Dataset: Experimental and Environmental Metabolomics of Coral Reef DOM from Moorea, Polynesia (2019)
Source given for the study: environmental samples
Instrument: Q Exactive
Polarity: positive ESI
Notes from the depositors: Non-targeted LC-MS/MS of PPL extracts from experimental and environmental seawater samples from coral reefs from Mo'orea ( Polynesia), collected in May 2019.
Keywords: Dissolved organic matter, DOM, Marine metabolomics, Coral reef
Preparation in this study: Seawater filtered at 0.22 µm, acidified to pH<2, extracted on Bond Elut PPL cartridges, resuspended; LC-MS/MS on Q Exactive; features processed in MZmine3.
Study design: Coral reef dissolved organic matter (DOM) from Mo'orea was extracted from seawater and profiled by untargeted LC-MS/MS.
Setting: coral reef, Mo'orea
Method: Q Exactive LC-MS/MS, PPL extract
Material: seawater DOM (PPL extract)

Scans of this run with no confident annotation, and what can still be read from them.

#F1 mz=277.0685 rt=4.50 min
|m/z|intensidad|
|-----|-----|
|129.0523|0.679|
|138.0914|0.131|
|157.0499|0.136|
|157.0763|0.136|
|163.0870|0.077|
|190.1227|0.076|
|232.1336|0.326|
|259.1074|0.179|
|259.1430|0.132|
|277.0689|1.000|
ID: Ion C12H14NaO6+, likely [M+Na]+ of C12H14O6; structure open.

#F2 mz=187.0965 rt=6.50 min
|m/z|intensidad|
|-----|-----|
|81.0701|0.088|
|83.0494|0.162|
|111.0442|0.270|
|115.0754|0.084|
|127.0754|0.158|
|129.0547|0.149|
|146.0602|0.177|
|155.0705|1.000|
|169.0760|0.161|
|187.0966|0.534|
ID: Ion C9H15O4+, likely [M+H]+ of C9H14O4; structure open.

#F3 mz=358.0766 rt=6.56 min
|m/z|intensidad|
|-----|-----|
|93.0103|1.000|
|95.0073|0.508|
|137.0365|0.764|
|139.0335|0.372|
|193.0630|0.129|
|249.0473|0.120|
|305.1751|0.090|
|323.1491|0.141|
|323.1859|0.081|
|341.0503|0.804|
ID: Tentative composition C11H25Cl3NO5+. The selected precursor is its M+2 isotope peak.

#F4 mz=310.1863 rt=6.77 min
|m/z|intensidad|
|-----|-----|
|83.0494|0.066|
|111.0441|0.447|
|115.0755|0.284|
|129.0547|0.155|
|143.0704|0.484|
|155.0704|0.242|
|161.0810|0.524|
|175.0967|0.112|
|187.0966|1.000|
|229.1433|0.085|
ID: Tentative composition C13H28NO7+.

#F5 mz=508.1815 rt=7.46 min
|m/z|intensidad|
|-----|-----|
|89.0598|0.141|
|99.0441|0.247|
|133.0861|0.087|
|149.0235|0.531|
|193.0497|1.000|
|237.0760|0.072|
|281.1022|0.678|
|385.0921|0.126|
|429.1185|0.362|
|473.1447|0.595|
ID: Tentatively O=C(OCCO)c1ccc(C(=O)OCCOC(=O)c2ccc(C(=O)OCCOCCO)cc2)cc1 or a related isomer (C24H26O11, [M+NH4]+).
Ranked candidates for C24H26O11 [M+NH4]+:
14% O=C(OCCO)c1ccc(C(=O)OCCOC(=O)c2ccc(C(=O)OCCOCCO)cc2)cc1
86% other

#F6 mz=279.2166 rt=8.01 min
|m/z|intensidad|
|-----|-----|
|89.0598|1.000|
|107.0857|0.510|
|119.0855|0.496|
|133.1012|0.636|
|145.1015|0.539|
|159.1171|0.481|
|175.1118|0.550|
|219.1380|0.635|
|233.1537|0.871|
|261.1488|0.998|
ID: Tentative composition C14H31O5+.

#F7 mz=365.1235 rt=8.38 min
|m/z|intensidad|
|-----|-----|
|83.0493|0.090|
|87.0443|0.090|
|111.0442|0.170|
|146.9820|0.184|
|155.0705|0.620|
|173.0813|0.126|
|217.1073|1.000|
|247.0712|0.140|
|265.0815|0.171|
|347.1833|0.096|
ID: Tentative composition C18H21O8+.

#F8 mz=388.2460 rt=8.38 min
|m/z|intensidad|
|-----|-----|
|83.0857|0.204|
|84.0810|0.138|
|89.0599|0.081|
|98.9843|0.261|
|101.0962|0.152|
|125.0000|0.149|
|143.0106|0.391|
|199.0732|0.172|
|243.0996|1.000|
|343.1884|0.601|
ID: Ion C16H39NO7P+, likely [M+NH4]+ of C16H35O7P; structure open.

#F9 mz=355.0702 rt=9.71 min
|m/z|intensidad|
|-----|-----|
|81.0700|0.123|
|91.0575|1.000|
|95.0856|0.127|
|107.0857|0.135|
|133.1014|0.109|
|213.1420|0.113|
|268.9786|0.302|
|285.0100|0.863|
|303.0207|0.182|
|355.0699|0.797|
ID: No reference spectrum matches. No formula scored well. By mass alone: 107.0857 C8H11+, 95.0856 C7H11+, 81.0700 C6H9+.

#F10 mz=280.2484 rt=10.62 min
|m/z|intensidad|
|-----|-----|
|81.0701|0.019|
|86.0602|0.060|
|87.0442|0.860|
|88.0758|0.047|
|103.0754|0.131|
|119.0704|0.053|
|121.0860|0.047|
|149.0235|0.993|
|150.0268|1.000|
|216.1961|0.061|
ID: Tentative composition C14H34NO4+. This spectrum alone may not be enough to confirm it.

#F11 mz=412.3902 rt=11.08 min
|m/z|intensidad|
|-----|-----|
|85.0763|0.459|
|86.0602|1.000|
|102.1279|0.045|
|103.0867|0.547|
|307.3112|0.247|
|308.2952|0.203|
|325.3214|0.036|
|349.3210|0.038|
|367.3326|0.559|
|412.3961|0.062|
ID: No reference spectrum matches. Candidate ion formulas, none certain: C24H50N3O2+, score 0.88. The first would be C24H49N3O2 as [M+H]+. Under C24H50N3O2+: peaks explained: 367.3326 C22H43N2O2+, 308.2952 C20H38NO+, 307.3112 C20H39N2+, 103.0867 C4H11N2O+, 86.0602 C4H8NO+, 85.0763 C4H9N2+. Mass differences fit C2H7N to 367.3326.

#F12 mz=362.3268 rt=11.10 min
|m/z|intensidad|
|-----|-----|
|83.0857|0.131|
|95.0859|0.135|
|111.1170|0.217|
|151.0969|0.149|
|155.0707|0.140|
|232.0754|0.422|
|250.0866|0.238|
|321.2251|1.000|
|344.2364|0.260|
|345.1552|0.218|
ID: Ion formula C20H44NO4+; adduct and structure open. A better scan would help confirm this.

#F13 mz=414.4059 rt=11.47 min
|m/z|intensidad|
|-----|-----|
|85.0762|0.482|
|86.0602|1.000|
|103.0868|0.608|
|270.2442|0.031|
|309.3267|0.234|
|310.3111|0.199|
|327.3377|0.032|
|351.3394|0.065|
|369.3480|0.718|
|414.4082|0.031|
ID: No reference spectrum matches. Candidate ion formulas, none certain: C24H52N3O2+, score 0.55. The first would be C24H51N3O2 as [M+H]+. Mass differences fit C2H7N to 369.3480. By mass alone: 103.0868 C4H11N2O+, 86.0602 C4H8NO+, 85.0762 C4H9N2+.
